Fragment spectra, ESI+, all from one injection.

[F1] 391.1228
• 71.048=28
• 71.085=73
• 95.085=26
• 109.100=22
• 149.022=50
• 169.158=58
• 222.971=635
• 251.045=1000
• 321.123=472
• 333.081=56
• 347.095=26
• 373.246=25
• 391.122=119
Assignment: Low-mass fragments fit 169.158 C11H21O+, 71.085 C5H11+. tR 10.3 min.

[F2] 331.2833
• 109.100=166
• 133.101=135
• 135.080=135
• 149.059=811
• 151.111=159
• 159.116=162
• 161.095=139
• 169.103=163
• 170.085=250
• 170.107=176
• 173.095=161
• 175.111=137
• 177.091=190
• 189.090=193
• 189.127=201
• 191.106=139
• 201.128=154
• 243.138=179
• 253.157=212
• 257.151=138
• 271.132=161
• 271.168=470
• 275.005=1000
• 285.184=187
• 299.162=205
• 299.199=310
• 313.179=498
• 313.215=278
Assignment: Tentative composition C19H39O4+. This ion alone may not settle the call. tR 9.7 min.

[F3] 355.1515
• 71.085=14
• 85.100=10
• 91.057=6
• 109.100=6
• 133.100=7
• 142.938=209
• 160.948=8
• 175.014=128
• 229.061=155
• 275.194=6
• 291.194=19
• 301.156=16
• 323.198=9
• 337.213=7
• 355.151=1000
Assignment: Low-mass fragments fit 85.100 C6H13+, 71.085 C5H11+. tR 10.0 min.

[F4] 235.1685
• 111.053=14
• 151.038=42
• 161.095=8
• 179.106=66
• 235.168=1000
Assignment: Ion C15H23O2+, likely [M+H]+ of C15H22O2; structure open. tR 9.8 min.
Ranked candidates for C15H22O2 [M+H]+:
butyl 4-tert-butylbenzoate, CCCCOC(=O)c1ccc(C(C)(C)C)cc1 (0.07)
6-butoxy-2,4-dimethyl-3-prop-1-en-2-ylphenol, C=C(C)c1c(C)cc(OCCCC)c(O)c1C (0.03)
something else (0.90)
Peak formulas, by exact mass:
m/z 161.095 C11H13O+
m/z 179.106 C11H15O2+
m/z 235.168 C15H23O2+ precursor

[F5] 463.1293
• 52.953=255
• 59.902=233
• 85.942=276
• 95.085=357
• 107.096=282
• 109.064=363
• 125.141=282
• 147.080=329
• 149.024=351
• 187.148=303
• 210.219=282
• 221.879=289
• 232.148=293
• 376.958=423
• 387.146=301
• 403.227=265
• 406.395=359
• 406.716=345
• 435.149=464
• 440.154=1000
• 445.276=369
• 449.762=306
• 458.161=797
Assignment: Low-mass fragments fit 109.064 C7H9O+, 95.085 C7H11+. tR 10.2 min.

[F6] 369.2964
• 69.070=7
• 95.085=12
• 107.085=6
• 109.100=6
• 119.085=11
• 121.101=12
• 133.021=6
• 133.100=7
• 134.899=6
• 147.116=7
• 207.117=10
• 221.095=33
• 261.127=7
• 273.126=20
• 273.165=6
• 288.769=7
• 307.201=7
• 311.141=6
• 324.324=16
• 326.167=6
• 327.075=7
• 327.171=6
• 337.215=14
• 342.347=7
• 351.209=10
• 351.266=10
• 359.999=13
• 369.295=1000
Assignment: Composition C20H42NaO4+; not identified further. This ion alone may not settle the call. tR 10.8 min.

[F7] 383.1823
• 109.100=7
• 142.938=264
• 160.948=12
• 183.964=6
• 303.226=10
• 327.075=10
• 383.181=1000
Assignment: Ranked ion formulas (unconfirmed): C17H36O3PS2+ (90% of fragment height). tR 11.4 min.

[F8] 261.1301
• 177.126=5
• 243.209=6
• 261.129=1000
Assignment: Composition C10H22NaO6+; not identified further. This ion alone may not settle the call. tR 10.5 min.

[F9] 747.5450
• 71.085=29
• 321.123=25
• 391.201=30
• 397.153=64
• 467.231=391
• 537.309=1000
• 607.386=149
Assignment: Ranked ion formulas (unconfirmed): C48H76O4P+ (96% of fragment height); C38H75N4O10+ (96% of fragment height). tR 13.3 min.

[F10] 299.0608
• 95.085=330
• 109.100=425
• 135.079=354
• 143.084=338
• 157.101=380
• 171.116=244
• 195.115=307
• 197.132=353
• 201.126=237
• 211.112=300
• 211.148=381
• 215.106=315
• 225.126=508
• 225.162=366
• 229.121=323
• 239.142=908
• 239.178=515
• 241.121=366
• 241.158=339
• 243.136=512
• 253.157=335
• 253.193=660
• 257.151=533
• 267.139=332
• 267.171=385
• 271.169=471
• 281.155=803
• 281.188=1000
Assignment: Low-mass fragments fit 135.079 C9H11O+, 95.085 C7H11+. tR 9.7 min.

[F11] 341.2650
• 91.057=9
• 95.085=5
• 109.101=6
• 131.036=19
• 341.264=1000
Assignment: Composition C18H38NaO4+; not identified further. This ion alone may not settle the call. tR 10.9 min.

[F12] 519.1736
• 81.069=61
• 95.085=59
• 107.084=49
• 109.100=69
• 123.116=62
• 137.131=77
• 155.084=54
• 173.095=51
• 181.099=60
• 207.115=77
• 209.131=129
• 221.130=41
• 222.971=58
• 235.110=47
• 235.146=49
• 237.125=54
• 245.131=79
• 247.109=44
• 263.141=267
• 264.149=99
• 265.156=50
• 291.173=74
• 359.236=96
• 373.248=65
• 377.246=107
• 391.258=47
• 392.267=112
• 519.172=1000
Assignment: Low-mass fragments fit 155.084 C12H11+, 137.131 C10H17+, 123.116 C9H15+, 109.100 C8H13+, 95.085 C7H11+, 81.069 C6H9+. tR 10.9 min.

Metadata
Source given for the study: environmental samples
MS platform: LTQ Orbitrap Elite
Material: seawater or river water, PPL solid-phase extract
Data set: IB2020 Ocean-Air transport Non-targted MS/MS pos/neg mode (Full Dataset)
